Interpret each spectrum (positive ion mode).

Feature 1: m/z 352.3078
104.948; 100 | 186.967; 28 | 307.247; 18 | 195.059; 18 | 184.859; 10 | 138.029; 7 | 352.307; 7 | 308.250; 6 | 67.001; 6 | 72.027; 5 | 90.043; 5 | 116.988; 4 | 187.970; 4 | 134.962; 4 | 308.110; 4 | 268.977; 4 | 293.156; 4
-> Neutral losses: C2H7N to 307.247. Low-mass fragments fit 138.029 C5H4N3O2+. No confident formula. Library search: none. Observed at 6.2 min.

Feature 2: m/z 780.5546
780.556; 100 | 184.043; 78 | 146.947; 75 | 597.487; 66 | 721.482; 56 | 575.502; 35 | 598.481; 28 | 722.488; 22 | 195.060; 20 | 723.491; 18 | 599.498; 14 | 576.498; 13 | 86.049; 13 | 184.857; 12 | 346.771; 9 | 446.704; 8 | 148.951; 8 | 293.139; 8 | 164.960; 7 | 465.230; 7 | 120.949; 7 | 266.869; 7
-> Tentative composition C42H80NNaO8P+. Observed at 6.4 min.
Annotated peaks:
- m/z 146.947 C3O5P+
- m/z 293.139 C16H21O5+
- m/z 721.482 C39H71NaO8P+ (loss of C3H9N)
- m/z 723.491 C39H73NaO8P+ (loss of C3H7N)
- m/z 780.556 precursor

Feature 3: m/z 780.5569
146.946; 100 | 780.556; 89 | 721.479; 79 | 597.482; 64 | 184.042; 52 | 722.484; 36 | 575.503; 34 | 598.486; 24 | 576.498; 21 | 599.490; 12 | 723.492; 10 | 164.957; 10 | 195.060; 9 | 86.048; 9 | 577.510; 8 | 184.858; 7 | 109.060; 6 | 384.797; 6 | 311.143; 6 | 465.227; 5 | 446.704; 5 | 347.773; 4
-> Tentative composition C42H80NNaO8P+. Class: Glycerophospholipids. Observed at 6.5 min.
Annotated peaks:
- m/z 146.946 CHNaO5P+
- m/z 164.957 CH3NaO6P+
- m/z 721.479 C39H71NaO8P+ (loss of C3H9N)
- m/z 723.492 C39H73NaO8P+ (loss of C3H7N)
- m/z 780.556 precursor

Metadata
Organism or sample type: Paenibacillus peoriae
Acquired on: impact HD
Study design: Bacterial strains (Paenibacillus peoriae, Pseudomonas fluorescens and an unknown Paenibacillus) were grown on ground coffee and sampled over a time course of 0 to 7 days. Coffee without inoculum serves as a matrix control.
Run details: material: ground coffee culture extract; time: day 7; extract: 50% methanol in water
Dataset: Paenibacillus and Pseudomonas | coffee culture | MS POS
Tags: Coffee, Microbial culture
